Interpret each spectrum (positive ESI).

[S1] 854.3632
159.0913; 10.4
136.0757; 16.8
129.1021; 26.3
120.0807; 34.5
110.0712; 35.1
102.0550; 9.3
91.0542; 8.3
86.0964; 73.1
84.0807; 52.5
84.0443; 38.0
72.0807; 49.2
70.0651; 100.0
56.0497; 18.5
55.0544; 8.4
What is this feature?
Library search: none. No confident formula. Small ions: 159.0913 C10H11N2+, 136.0757 C8H10NO+, 129.1021 C6H13N2O+, 120.0807 C8H10N+, 110.0712 C5H8N3+, 102.0550 C4H8NO2+, 91.0542 C7H7+, 86.0964 C5H12N+, 84.0807 C5H10N+, 84.0443 C4H6NO+, 72.0807 C4H10N+, 70.0651 C4H8N+, 56.0497 C3H6N+, 55.0544 C4H7+. Eluted at 5.1 min.

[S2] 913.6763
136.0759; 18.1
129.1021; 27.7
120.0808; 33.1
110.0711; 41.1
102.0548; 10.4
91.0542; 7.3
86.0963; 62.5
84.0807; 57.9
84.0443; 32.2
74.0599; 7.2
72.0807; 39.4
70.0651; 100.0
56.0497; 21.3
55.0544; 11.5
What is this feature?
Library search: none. No confident formula. Small ions: 136.0759 C8H10NO+, 129.1021 C6H13N2O+, 120.0808 C8H10N+, 110.0711 C5H8N3+, 102.0548 C4H8NO2+, 91.0542 C7H7+, 86.0963 C5H12N+, 84.0807 C5H10N+, 84.0443 C4H6NO+, 74.0599 C3H8NO+, 72.0807 C4H10N+, 70.0651 C4H8N+, 56.0497 C3H6N+, 55.0544 C4H7+. Eluted at 5.1 min.

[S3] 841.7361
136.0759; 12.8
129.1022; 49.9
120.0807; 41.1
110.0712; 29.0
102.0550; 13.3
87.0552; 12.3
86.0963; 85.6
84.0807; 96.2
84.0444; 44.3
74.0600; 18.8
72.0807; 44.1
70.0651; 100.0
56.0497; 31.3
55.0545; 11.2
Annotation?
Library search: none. No confident formula. Small ions: 136.0759 C8H10NO+, 129.1022 C6H13N2O+, 120.0807 C8H10N+, 110.0712 C5H8N3+, 102.0550 C4H8NO2+, 87.0552 C3H7N2O+, 86.0963 C5H12N+, 84.0807 C5H10N+, 84.0444 C4H6NO+, 74.0600 C3H8NO+, 72.0807 C4H10N+, 70.0651 C4H8N+, 56.0497 C3H6N+, 55.0545 C4H7+. Eluted at 5.2 min.

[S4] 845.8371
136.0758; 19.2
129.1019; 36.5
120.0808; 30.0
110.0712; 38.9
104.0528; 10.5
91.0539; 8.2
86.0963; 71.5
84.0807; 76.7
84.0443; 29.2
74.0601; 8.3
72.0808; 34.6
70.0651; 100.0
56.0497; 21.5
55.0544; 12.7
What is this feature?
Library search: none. No confident formula. Small ions: 136.0758 C8H10NO+, 129.1019 C6H13N2O+, 120.0808 C8H10N+, 110.0712 C5H8N3+, 91.0539 C7H7+, 86.0963 C5H12N+, 84.0807 C5H10N+, 84.0443 C4H6NO+, 74.0601 C3H8NO+, 72.0808 C4H10N+, 70.0651 C4H8N+, 56.0497 C3H6N+, 55.0544 C4H7+. Eluted at 5.2 min.

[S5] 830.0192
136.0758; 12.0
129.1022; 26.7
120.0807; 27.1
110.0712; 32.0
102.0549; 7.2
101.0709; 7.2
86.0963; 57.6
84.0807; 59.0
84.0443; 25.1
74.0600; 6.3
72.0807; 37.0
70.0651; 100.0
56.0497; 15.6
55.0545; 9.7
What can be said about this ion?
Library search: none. No confident formula. Small ions: 136.0758 C8H10NO+, 129.1022 C6H13N2O+, 120.0807 C8H10N+, 110.0712 C5H8N3+, 102.0549 C4H8NO2+, 101.0709 C4H9N2O+, 86.0963 C5H12N+, 84.0807 C5H10N+, 84.0443 C4H6NO+, 74.0600 C3H8NO+, 72.0807 C4H10N+, 70.0651 C4H8N+, 56.0497 C3H6N+, 55.0545 C4H7+. Eluted at 5.2 min.

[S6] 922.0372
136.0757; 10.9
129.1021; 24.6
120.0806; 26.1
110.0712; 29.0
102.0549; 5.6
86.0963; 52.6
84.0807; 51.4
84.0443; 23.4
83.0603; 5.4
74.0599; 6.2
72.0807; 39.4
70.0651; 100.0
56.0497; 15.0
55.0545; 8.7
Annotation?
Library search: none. No confident formula. Small ions: 136.0757 C8H10NO+, 129.1021 C6H13N2O+, 120.0806 C8H10N+, 110.0712 C5H8N3+, 102.0549 C4H8NO2+, 86.0963 C5H12N+, 84.0807 C5H10N+, 84.0443 C4H6NO+, 83.0603 C4H7N2+, 74.0599 C3H8NO+, 72.0807 C4H10N+, 70.0651 C4H8N+, 56.0497 C3H6N+, 55.0545 C4H7+. Eluted at 5.2 min.

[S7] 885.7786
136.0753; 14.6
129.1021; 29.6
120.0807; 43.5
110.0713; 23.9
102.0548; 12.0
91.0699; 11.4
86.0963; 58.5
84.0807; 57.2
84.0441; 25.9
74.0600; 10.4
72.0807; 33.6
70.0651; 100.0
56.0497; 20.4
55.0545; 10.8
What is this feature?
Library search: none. No confident formula. Small ions: 136.0753 C8H10NO+, 129.1021 C6H13N2O+, 120.0807 C8H10N+, 110.0713 C5H8N3+, 102.0548 C4H8NO2+, 86.0963 C5H12N+, 84.0807 C5H10N+, 84.0441 C4H6NO+, 74.0600 C3H8NO+, 72.0807 C4H10N+, 70.0651 C4H8N+, 56.0497 C3H6N+, 55.0545 C4H7+. Eluted at 5.2 min.

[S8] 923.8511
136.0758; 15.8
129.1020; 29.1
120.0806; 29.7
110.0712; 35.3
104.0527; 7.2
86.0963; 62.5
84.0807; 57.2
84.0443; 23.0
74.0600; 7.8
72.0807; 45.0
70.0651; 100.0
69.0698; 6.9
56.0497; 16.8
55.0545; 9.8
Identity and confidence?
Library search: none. No confident formula. Small ions: 136.0758 C8H10NO+, 129.1020 C6H13N2O+, 120.0806 C8H10N+, 110.0712 C5H8N3+, 86.0963 C5H12N+, 84.0807 C5H10N+, 84.0443 C4H6NO+, 74.0600 C3H8NO+, 72.0807 C4H10N+, 70.0651 C4H8N+, 69.0698 C5H9+, 56.0497 C3H6N+, 55.0545 C4H7+. Eluted at 5.2 min.

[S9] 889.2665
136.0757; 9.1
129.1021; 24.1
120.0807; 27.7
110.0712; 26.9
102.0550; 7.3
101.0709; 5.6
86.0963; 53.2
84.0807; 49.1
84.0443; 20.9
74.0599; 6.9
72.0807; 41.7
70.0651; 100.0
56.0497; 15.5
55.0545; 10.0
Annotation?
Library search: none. No confident formula. Small ions: 136.0757 C8H10NO+, 129.1021 C6H13N2O+, 120.0807 C8H10N+, 110.0712 C5H8N3+, 102.0550 C4H8NO2+, 101.0709 C4H9N2O+, 86.0963 C5H12N+, 84.0807 C5H10N+, 84.0443 C4H6NO+, 74.0599 C3H8NO+, 72.0807 C4H10N+, 70.0651 C4H8N+, 56.0497 C3H6N+, 55.0545 C4H7+. Eluted at 5.1 min.

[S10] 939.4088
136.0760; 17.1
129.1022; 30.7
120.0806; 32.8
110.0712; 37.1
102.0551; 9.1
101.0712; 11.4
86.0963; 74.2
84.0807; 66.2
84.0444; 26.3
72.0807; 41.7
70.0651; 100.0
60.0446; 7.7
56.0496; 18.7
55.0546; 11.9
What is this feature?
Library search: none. No confident formula. Small ions: 136.0760 C8H10NO+, 129.1022 C6H13N2O+, 120.0806 C8H10N+, 110.0712 C5H8N3+, 102.0551 C4H8NO2+, 101.0712 C4H9N2O+, 86.0963 C5H12N+, 84.0807 C5H10N+, 84.0444 C4H6NO+, 72.0807 C4H10N+, 70.0651 C4H8N+, 60.0446 C2H6NO+, 56.0496 C3H6N+, 55.0546 C4H7+. Eluted at 5.2 min.

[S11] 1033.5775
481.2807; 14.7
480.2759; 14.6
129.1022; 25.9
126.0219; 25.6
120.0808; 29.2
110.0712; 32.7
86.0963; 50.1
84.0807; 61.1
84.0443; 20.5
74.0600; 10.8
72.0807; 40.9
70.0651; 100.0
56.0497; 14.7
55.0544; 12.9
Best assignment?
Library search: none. No confident formula. Small ions: 129.1022 C6H13N2O+, 120.0808 C8H10N+, 110.0712 C5H8N3+, 86.0963 C5H12N+, 84.0807 C5H10N+, 84.0443 C4H6NO+, 74.0600 C3H8NO+, 72.0807 C4H10N+, 70.0651 C4H8N+, 56.0497 C3H6N+, 55.0544 C4H7+. Eluted at 5.2 min.

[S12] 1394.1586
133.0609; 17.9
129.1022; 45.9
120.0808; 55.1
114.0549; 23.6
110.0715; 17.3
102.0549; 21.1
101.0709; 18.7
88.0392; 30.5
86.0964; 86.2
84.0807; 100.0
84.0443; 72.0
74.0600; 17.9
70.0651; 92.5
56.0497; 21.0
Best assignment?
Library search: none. No confident formula. Small ions: 129.1022 C6H13N2O+, 120.0808 C8H10N+, 114.0549 C5H8NO2+, 102.0549 C4H8NO2+, 101.0709 C4H9N2O+, 88.0392 C3H6NO2+, 86.0964 C5H12N+, 84.0807 C5H10N+, 84.0443 C4H6NO+, 74.0600 C3H8NO+, 70.0651 C4H8N+, 56.0497 C3H6N+. Eluted at 5.2 min.

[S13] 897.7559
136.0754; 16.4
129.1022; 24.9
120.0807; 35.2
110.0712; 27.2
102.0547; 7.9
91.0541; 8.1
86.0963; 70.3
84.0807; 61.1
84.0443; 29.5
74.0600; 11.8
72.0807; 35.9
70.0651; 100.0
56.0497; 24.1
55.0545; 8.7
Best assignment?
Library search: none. No confident formula. Small ions: 136.0754 C8H10NO+, 129.1022 C6H13N2O+, 120.0807 C8H10N+, 110.0712 C5H8N3+, 102.0547 C4H8NO2+, 91.0541 C7H7+, 86.0963 C5H12N+, 84.0807 C5H10N+, 84.0443 C4H6NO+, 74.0600 C3H8NO+, 72.0807 C4H10N+, 70.0651 C4H8N+, 56.0497 C3H6N+, 55.0545 C4H7+. Eluted at 5.2 min.

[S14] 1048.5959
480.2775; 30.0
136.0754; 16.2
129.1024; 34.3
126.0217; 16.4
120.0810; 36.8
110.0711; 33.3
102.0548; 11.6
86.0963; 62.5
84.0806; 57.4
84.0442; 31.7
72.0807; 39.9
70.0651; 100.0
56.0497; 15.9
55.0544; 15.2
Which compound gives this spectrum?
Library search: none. No confident formula. Small ions: 136.0754 C8H10NO+, 129.1024 C6H13N2O+, 120.0810 C8H10N+, 110.0711 C5H8N3+, 102.0548 C4H8NO2+, 86.0963 C5H12N+, 84.0806 C5H10N+, 84.0442 C4H6NO+, 72.0807 C4H10N+, 70.0651 C4H8N+, 56.0497 C3H6N+, 55.0544 C4H7+. Eluted at 5.2 min.

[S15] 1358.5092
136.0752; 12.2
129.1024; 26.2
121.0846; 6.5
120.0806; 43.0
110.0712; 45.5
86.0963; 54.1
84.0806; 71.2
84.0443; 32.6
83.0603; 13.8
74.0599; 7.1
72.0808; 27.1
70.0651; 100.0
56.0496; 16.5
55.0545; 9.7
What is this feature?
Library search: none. No confident formula. Small ions: 136.0752 C8H10NO+, 129.1024 C6H13N2O+, 120.0806 C8H10N+, 110.0712 C5H8N3+, 86.0963 C5H12N+, 84.0806 C5H10N+, 84.0443 C4H6NO+, 83.0603 C4H7N2+, 74.0599 C3H8NO+, 72.0808 C4H10N+, 70.0651 C4H8N+, 56.0496 C3H6N+, 55.0545 C4H7+. Eluted at 5.1 min.

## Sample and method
Species: Mus musculus
Mass spectrometer: Q Exactive
Material: ileum
Extract: 70% methanol
Data set: BAAT knockout mouse metabolome
Repository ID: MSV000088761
